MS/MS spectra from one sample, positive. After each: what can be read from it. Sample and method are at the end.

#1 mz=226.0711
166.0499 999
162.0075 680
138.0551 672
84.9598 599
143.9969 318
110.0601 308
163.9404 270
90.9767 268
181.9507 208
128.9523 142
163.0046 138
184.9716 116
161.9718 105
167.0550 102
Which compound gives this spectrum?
The ion is C10H12NO5+. A better scan would help confirm this. Much of the strong signal is not assigned to this ion. RT = 113 s

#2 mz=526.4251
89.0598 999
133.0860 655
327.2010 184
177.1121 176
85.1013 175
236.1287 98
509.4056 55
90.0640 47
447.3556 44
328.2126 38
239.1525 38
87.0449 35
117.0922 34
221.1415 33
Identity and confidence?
No formula scored well. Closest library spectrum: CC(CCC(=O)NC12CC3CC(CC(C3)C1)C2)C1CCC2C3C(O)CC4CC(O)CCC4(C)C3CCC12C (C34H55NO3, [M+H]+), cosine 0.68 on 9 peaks; too weak to name it. RT = 332 s

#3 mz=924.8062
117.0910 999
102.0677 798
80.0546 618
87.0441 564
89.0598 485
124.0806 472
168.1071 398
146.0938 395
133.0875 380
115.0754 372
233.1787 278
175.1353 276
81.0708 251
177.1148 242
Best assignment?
Best ion formula, uncertain: C59H106NO6+. RT = 348 s.
Peaks: m/z 233.1787 C15H23NO+•; m/z 175.1353 C12H17N+•; m/z 117.0910 C6H13O2+; m/z 115.0754 C6H11O2+; m/z 87.0441 C4H7O2+; m/z 81.0708 C6H9+

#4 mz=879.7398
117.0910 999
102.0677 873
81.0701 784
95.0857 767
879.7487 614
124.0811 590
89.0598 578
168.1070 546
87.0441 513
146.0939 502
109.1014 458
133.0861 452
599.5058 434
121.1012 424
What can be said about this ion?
Best ion formula, uncertain: C57H99O6+. RT = 384 s.
Peaks: m/z 879.7487 precursor; m/z 599.5058 C39H67O4+; m/z 121.1012 C9H13+; m/z 117.0910 C6H13O2+; m/z 109.1014 C8H13+; m/z 95.0857 C7H11+; m/z 87.0441 C4H7O2+; m/z 81.0701 C6H9+

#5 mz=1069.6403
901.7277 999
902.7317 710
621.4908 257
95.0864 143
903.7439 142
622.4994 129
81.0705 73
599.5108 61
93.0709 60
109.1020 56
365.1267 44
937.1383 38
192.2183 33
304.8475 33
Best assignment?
No formula scored well. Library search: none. RT = 385 s

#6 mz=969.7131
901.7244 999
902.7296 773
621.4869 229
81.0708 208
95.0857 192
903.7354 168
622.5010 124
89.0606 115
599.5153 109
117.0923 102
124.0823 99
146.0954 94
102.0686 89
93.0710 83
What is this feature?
No formula scored well. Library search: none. RT = 406 s

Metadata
Organism: Zea mays
MS platform: Q-Exactive
Preparation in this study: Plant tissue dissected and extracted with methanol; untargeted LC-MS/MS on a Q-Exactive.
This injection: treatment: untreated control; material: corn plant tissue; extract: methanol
Dataset: Corn-Bacillus Interaction V
Keywords: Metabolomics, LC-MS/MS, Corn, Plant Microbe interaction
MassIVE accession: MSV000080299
